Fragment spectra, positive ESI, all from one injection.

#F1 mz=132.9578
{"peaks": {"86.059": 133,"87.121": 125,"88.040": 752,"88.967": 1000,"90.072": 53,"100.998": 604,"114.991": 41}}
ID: Reads as inorganic or metal-containing ion. This scan alone may not settle the call. Retention time: 9.6 min.

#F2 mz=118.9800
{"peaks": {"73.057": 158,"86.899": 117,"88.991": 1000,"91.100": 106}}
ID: Reads as inorganic or metal-containing ion. This scan alone may not settle the call. Retention time: 9.6 min.

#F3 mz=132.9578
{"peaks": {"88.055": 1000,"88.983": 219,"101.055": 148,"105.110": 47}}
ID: Reads as inorganic or metal-containing ion. This scan alone may not settle the call. Retention time: 9.7 min.

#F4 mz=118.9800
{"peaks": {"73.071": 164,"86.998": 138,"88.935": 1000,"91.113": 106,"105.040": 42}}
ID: Reads as inorganic or metal-containing ion. This scan alone may not settle the call. Retention time: 9.6 min.

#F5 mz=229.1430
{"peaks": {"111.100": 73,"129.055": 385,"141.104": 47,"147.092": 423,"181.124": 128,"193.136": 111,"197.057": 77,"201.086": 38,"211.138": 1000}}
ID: Ion formula probably C12H21O4+. This scan alone may not settle the call. Much of the strong signal is not assigned to this ion. Retention time: 9.6 min.

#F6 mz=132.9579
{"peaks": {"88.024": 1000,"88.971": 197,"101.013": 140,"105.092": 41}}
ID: Reads as inorganic or metal-containing ion. This scan alone may not settle the call. Retention time: 9.6 min.

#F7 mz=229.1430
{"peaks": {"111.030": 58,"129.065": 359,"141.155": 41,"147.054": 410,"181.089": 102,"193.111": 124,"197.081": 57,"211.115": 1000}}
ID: Ion formula probably C12H21O4+. This scan alone may not settle the call. Much of the strong signal is not assigned to this ion. Retention time: 9.6 min.

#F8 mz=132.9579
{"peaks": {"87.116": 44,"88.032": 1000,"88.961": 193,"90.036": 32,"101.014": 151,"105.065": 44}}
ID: Reads as inorganic or metal-containing ion. This scan alone may not settle the call. Retention time: 9.6 min.

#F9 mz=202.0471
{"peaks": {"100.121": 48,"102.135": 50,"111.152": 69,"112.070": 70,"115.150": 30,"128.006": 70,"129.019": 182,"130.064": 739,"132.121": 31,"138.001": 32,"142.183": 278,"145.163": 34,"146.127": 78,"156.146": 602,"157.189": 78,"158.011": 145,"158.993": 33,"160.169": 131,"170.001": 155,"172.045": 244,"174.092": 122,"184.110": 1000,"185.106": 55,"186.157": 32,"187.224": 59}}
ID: The ion is C9H9NNaO3+. Another ion of the same compound would help confirm this. Much of the strong signal is not assigned to this ion. Retention time: 9.6 min.

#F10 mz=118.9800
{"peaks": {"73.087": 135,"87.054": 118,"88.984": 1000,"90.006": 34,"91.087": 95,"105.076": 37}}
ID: Reads as inorganic or metal-containing ion. Retention time: 9.6 min.

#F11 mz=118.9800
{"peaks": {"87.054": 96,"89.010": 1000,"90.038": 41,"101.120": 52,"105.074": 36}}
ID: Reads as inorganic or metal-containing ion. This scan alone may not settle the call. Retention time: 9.6 min.

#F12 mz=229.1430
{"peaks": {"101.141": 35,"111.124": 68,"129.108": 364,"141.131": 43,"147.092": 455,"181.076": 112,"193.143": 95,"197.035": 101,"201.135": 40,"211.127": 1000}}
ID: Ion formula probably C12H21O4+. This scan alone may not settle the call. Much of the strong signal is not assigned to this ion. Retention time: 9.6 min.

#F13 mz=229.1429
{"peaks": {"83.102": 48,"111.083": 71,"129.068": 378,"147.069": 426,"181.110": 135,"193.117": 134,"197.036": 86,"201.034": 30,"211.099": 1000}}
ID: Ion formula probably C12H21O4+. This scan alone may not settle the call. Much of the strong signal is not assigned to this ion. Retention time: 9.6 min.

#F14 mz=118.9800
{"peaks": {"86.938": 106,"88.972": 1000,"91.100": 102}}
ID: Reads as inorganic or metal-containing ion. Retention time: 9.6 min.

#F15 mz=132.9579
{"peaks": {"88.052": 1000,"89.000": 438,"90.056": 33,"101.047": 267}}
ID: Reads as inorganic or metal-containing ion. This scan alone may not settle the call. Retention time: 9.6 min.

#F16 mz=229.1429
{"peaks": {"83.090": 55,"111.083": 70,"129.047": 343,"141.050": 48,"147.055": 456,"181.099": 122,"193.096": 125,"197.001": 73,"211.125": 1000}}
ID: Ion formula probably C12H21O4+. This scan alone may not settle the call. Much of the strong signal is not assigned to this ion. Retention time: 9.6 min.

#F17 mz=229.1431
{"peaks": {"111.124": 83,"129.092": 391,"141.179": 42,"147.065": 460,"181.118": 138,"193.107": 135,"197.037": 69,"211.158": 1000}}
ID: The ion is C12H21O4+. This scan alone may not settle the call. Much of the strong signal is not assigned to this ion. Retention time: 9.6 min.

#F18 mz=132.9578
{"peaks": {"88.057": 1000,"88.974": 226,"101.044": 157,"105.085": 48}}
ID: Reads as inorganic or metal-containing ion. This scan alone may not settle the call. Retention time: 9.7 min.

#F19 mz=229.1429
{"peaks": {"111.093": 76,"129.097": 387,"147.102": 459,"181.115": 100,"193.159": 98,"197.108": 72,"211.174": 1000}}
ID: Ion formula probably C12H21O4+. This scan alone may not settle the call. Much of the strong signal is not assigned to this ion. Retention time: 9.7 min.

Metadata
Organism or sample type: Homo sapiens
Mass spectrometer: LTQ Orbitrap Velos (Thermo Scientific)
Preparation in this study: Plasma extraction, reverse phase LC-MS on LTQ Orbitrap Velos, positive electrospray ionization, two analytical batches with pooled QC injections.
Material: maternal plasma
Title: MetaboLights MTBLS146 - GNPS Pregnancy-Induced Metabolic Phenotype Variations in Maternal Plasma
